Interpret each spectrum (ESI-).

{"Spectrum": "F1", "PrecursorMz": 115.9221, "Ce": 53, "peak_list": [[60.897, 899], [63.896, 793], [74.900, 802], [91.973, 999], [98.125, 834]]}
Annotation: Likely inorganic or metal-containing ion. Estimated probability 0.65. tR 1962 s.

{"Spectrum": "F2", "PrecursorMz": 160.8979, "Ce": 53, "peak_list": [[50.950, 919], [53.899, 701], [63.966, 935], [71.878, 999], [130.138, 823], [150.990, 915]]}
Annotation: Likely inorganic or metal-containing ion. Estimated probability 0.65. The spectrum may be mixed. tR 1913 s.

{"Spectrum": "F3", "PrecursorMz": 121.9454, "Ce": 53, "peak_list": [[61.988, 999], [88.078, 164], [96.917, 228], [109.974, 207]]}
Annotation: Likely inorganic or metal-containing ion. Estimated probability 0.65. tR 1895 s.

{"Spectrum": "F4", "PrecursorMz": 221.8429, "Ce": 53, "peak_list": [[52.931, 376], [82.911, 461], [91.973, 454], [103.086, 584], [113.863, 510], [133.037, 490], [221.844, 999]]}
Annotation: Likely inorganic or metal-containing ion. Estimated probability 0.65. tR 1710 s.

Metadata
Organism: Rattus norvegicus
MS platform: Thermo Q Exactive Orbitrap
Treatment: vehicle (saline)
Health: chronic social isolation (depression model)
Material: serum
Time: 3 weeks treatment
This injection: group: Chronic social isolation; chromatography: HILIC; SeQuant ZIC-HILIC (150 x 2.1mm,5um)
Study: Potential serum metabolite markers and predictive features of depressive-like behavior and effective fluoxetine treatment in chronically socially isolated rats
